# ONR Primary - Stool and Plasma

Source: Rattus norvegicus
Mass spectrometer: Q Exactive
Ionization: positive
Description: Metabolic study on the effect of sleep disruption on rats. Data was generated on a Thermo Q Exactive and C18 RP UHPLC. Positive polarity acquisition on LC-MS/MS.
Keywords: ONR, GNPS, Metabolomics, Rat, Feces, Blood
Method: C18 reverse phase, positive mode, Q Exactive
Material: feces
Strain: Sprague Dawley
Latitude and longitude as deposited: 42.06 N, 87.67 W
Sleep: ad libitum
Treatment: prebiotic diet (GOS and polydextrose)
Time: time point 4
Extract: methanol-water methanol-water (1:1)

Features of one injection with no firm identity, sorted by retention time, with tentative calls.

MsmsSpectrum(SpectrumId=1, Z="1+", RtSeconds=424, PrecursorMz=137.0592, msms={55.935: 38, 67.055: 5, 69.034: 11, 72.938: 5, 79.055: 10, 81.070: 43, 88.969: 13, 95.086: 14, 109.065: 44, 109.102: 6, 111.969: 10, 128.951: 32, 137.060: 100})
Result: The ion is C8H9O2+.

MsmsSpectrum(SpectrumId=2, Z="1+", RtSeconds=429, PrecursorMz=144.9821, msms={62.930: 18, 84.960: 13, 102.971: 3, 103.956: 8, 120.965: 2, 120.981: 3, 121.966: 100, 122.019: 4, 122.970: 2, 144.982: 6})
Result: Likely iron adduct ion: FeC3H7NO2+.

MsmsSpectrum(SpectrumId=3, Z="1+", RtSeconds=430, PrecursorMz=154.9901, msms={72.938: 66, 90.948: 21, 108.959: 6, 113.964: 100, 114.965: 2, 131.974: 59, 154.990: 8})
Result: Reads as inorganic or metal-containing ion.

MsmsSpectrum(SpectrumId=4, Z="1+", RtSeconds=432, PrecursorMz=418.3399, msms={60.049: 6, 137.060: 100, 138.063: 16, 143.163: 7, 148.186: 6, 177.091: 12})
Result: Tentative composition C27H45O3+. The selected precursor is its M+1 isotope peak.

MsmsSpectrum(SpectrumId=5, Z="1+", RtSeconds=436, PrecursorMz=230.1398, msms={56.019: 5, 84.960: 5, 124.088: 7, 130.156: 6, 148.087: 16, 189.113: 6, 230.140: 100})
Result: The ion is C12H16N5+. This scan alone may not settle the call.
Annotated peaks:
230.140 precursor
189.113 C10H13N4+ loss of C2H3N
148.087 C8H10N3+ loss of C4H6N2
124.088 C6H10N3+

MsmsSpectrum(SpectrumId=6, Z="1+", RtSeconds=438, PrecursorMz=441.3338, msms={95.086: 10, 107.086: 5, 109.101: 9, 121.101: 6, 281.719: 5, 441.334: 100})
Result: Tentative composition C27H46NaO3+.
Annotated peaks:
441.334 precursor
121.101 C9H13+
109.101 C8H13+
107.086 C8H11+
95.086 C7H11+
Possible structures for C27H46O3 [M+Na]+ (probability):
cholestan-6-oxo-3,5-diol (LMST01010126), CC(C)CCCC(C)C1CCC2C3CC(=O)C4(O)CC(O)CCC4(C)C3CCC12C 0.26
C=C1CCC(O)CC1=CC(O)C1(O)CCCC2(C)C(C(C)CCCC(C)C)CCC21 0.07
other 0.67

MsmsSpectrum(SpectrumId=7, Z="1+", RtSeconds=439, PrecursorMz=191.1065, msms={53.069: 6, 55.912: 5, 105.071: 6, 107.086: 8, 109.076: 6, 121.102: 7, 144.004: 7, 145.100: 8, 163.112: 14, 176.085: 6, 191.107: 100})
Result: Ion C12H15O2+, likely [M+H]+ of C12H14O2; structure open.

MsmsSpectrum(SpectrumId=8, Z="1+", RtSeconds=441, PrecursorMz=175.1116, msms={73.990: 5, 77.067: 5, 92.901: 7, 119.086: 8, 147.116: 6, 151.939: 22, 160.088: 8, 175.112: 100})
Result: Tentative composition C12H15O+.
